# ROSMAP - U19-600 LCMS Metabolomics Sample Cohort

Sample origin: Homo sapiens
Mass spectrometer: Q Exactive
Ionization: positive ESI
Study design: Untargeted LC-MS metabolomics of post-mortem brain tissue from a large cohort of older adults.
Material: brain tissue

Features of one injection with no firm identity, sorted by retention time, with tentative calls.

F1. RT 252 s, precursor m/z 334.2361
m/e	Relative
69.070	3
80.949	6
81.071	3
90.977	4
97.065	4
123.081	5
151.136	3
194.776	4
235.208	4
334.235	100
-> Ion formula probably C18H33NNaO3+. A better scan would help confirm this.

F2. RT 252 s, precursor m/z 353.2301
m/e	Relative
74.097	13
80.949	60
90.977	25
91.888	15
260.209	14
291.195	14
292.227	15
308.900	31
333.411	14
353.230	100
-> The ion is C18H34NaO5+. This ion alone may not settle the call.

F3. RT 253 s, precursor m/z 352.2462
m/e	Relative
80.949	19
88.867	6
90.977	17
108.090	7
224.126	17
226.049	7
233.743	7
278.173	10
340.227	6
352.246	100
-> The ion is C18H35NNaO4+. This ion alone may not settle the call.

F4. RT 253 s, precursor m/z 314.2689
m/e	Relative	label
59.050	27	C3H7O+
67.055	18	C5H7+
81.071	26	C6H9+
95.086	31	C7H11+
105.034	34	C7H5O+
107.086	13	C8H11+
109.102	16	C8H13+
149.060	15
163.075	100
279.232	26	C18H31O2+ (H2O + NH3 lost)
-> The ion is C18H36NO3+. Confidence 1.00.

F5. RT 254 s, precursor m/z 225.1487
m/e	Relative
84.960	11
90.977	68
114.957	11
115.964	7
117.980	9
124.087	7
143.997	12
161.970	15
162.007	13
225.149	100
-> Ion formula probably C13H21O3+. A better scan would help confirm this. Some main peaks are unassigned, so the spectrum may be mixed.

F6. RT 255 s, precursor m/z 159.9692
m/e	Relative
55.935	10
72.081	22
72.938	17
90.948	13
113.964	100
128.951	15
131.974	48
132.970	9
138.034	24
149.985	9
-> Reads as inorganic or metal-containing ion. Confidence 0.80.

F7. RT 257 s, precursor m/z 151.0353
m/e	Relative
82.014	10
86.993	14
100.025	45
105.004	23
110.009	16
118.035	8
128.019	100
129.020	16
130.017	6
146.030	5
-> Reads as magnesium adduct ion (MgC5H7N2O2+). Confidence 0.79.

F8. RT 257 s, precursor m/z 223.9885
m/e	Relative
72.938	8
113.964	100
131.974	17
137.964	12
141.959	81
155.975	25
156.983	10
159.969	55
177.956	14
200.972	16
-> Reads as inorganic or metal-containing ion. Confidence 0.80.

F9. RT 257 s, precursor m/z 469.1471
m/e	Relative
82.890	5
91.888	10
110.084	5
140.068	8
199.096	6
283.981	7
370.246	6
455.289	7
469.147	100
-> The ion is C23H26NaO9+. This ion alone may not settle the call.

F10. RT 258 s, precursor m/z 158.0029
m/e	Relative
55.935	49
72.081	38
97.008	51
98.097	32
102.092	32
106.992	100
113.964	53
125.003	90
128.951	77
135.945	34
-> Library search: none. No formula scored well.

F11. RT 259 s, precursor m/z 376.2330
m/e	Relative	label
79.055	5	C6H7+
91.889	5
93.070	6	C7H9+
105.034	14	C7H5O+
121.102	24	C9H13+
149.024	7	C8H5O3+
149.060	100	C9H9O2+
150.063	7
155.107	10	C9H15O2+
193.050	77	C10H9O4+ (C8H25NO3 lost)
-> Ion formula probably C18H34NO7+. The call may need more than this one scan. Confidence 0.76.

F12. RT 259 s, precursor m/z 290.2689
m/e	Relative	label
56.050	4	C3H6N+
57.071	3	C4H9+
58.066	4	C3H8N+
74.061	5	C3H8NO+
88.076	7	C4H10NO+
118.087	4	C5H12NO2+ (C11H24O lost)
122.081	6	C4H12NO3+ (C12H24 lost)
242.248	35	C15H32NO+ (CH4O2 lost)
243.251	5
290.269	100	C16H36NO3+ precursor
-> Ion C16H36NO3+, likely [M+H]+ of C16H35NO3; structure open. Likely class: Organonitrogen compounds. Confidence 0.90.
Possible structures for C16H35NO3 [M+H]+ (probability): N,N-bis(2-hydroxyethyl)dodecan-1-amine oxide, CCCCCCCCCCCC[N+]([O-])(CCO)CCO, p=0.49 | other, p=0.51

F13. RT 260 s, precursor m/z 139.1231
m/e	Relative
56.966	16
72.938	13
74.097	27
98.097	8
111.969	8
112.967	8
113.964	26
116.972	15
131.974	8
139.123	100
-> Ion formula probably C8H15N2+. The call may need more than this one scan.

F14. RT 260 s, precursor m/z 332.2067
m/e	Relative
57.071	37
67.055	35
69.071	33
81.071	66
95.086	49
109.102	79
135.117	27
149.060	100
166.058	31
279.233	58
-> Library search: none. No formula scored well. Small ions: 135.117 C10H15+, 109.102 C8H13+, 95.086 C7H11+, 81.071 C6H9+.

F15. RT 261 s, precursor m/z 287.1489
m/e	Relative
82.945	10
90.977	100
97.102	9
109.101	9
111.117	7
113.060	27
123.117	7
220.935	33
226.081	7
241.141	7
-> Ion formula probably C14H23O6+. A better scan would help confirm this. Some main peaks are unassigned, so the spectrum may be mixed.

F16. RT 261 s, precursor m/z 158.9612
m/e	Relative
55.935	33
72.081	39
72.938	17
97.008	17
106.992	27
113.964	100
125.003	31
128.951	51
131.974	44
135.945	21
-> Reads as inorganic or metal-containing ion. Confidence 0.80.

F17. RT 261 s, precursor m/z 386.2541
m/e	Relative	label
87.045	33	C4H7O2+
95.086	9	C7H11+
109.102	13	C8H13+
121.065	29	C8H9O+
163.076	10	C10H11O2+
177.127	36	C12H17O+ from *Cc1cc(C)c(O)c(C(C)(C)C)c1
207.102	100	C12H15O3+ (C8H21NO3 lost)
208.105	12
263.164	23
313.164	16
-> [M+NH4]+ of C20H32O6, probably Cc1cc(CCC(=O)OCCOCCOCCO)cc(C(C)(C)C)c1O. Likely class: Benzene and substituted derivatives. Confidence 0.78.
Possible structures for C20H32O6 [M+NH4]+ (probability): Cc1cc(CCC(=O)OCCOCCOCCO)cc(C(C)(C)C)c1O, p=0.78 | other, p=0.22

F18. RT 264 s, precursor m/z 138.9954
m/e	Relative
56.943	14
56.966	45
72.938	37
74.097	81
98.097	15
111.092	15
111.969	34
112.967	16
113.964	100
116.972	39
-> Reads as inorganic or metal-containing ion. Confidence 0.80.

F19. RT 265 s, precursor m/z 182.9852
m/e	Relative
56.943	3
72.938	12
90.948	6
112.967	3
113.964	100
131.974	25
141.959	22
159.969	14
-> Reads as inorganic or metal-containing ion. Confidence 0.80.

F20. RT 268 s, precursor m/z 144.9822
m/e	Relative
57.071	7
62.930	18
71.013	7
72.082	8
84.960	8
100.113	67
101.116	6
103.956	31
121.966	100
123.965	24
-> Reads as inorganic or metal-containing ion. A better scan would help confirm this. Confidence 0.78.

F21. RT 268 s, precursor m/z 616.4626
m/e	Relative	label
57.034	9	C3H5O+
59.050	100	C3H7O+
115.076	4	C6H11O2+
117.091	26	C6H13O2+
175.133	8	C9H19O3+
266.272	4
277.233	4
291.118	22
510.759	4
580.502	4
-> [M+NH4]+ of C30H62O11, probably PPG (10), CC(O)COC(C)COC(C)COC(C)COC(C)COC(C)COC(C)COC(C)COC(C)COC(C)CO. Likely class: Organooxygen compounds. Confidence 0.77.
Possible structures for C30H62O11 [M+NH4]+ (probability): PPG (10), CC(O)COC(C)COC(C)COC(C)COC(C)COC(C)COC(C)COC(C)COC(C)COC(C)CO, p=0.77 | CC(O)COC(C)COC(C)COC(C)COC(C)COCC(C)OCC(C)OCC(C)OCC(C)OCC(C)O, p=0.06 | other, p=0.17

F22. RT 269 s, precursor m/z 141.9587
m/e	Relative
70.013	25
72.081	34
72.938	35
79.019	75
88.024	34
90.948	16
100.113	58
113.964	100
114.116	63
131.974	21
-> Reads as iron adduct ion (FeC3H4NO2+). A better scan would help confirm this. Confidence 0.95.

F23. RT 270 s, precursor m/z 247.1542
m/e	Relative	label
57.071	17	C4H9+ (C8H14O5 lost)
71.013	25	C3H3O2+ (C9H20O3 lost)
89.024	100	C3H5O3+ (C9H18O2 lost)
90.027	3
124.087	60
125.090	4
145.086	10	C7H13O3+ (C5H10O2 lost)
-> [M+H]+ of C12H22O5; best candidate, uncertain: dibutyl (s)-malate, CCCCOC(=O)CC(O)C(=O)OCCCC. Likely class: Hydroxy acids and derivatives. Confidence 0.67.
Possible structures for C12H22O5 [M+H]+ (probability): dibutyl (s)-malate, CCCCOC(=O)CC(O)C(=O)OCCCC, p=0.67 | other, p=0.33

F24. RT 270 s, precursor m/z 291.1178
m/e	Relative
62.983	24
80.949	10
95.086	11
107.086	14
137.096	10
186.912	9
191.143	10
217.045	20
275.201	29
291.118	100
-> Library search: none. No formula scored well. Small ions: 137.096 C9H13O+, 107.086 C8H11+, 95.086 C7H11+.

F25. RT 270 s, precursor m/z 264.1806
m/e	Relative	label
57.071	15	C4H9+
71.014	10	C3H3O2+ (C9H23NO3 lost)
82.945	7
89.024	100	C3H5O3+ (C9H21NO2 lost)
91.887	9
95.086	10	C7H11+ (C5H15NO5 lost)
128.954	9
135.081	24	C9H11O+ (C3H15NO4 lost)
145.086	19	C7H13O3+ (C5H13NO2 lost)
164.930	8
-> [M+NH4]+ of C12H22O5; best candidate, uncertain: dibutyl (s)-malate, CCCCOC(=O)CC(O)C(=O)OCCCC. Confidence 0.70.
Possible structures for C12H22O5 [M+NH4]+ (probability): dibutyl (s)-malate, CCCCOC(=O)CC(O)C(=O)OCCCC, p=0.70 | other, p=0.30

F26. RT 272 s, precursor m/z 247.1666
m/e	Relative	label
57.071	7	C4H9+ (C8H10N6 lost)
71.013	14
89.024	58
124.087	100	C6H10N3+ (C6H9N3 lost)
125.091	7
145.086	3
148.087	3
165.113	2
247.167	2	C12H19N6+ precursor
-> The ion is C12H19N6+. A better scan would help confirm this. Confidence 0.96.

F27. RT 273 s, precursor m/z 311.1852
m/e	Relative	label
57.071	14	C4H9+
95.086	10	C7H11+
153.055	9	C8H9O3+ (C9H18O2 lost)
209.117	100	C12H17O3+ (C5H10O2 lost)
210.121	14
237.112	78	C13H17O4+ (C4H10O lost)
238.116	12
248.900	9
255.122	13	C13H19O5+ (C4H8 lost)
277.216	9
-> Ion C17H27O5+, likely [M+H]+ of C17H26O5; structure open. Confidence 0.87.

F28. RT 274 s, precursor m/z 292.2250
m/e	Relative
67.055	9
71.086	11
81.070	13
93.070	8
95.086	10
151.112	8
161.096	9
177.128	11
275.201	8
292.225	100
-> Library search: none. No formula scored well. Small ions: 95.086 C7H11+, 81.070 C6H9+.

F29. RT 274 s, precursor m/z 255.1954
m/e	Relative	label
57.071	51	C4H9+ (C11H18O3 lost)
69.071	61	C5H9+ (C10H18O3 lost)
71.086	50	C5H11+ (C10H16O3 lost)
83.086	60	C6H11+ (C9H16O3 lost)
107.086	40	C8H11+ (C7H16O3 lost)
109.102	91	C8H13+ (C7H14O3 lost)
121.101	67	C9H13+ (C6H14O3 lost)
191.179	78	C14H23+ (CH2O2 + H2O lost)
219.174	43	C15H23O+ (2 H2O lost)
237.185	100	C15H25O2+ (H2O lost)
-> Ion C15H27O3+, likely [M+H]+ of C15H26O3; structure open. Confidence 0.83.

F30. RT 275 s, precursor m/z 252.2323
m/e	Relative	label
67.055	20	C5H7+ (C11H23NO lost)
69.071	20	C5H9+ (C11H21NO lost)
71.086	23	C5H11+ (C11H19NO lost)
81.070	42	C6H9+ (C10H21NO lost)
83.086	19	C6H11+ (C10H19NO lost)
95.086	37	C7H11+ (C9H19NO lost)
98.985	100
109.102	18	C8H13+ (C8H17NO lost)
133.101	16	C10H13+ (C6H17NO lost)
136.076	18
-> Ion formula probably C16H30NO+. Confidence 0.61.

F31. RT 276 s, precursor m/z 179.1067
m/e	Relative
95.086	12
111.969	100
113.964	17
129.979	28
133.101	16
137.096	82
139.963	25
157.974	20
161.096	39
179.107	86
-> Ion C11H15O2+, likely [M+H]+ of C11H14O2; structure open.

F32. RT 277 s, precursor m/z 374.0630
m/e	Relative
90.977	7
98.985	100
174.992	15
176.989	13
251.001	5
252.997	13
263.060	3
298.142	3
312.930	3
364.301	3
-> Reads as inorganic or metal-containing ion. A better scan would help confirm this. Confidence 0.78.

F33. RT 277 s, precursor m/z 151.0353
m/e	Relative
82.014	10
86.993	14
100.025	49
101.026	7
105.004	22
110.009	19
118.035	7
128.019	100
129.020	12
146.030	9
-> Reads as magnesium adduct ion (MgC5H7N2O2+). Confidence 0.79.

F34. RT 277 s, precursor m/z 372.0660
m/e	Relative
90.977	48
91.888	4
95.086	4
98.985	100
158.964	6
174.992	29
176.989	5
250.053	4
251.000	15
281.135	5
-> Reads as inorganic or metal-containing ion. A better scan would help confirm this. Confidence 0.78.
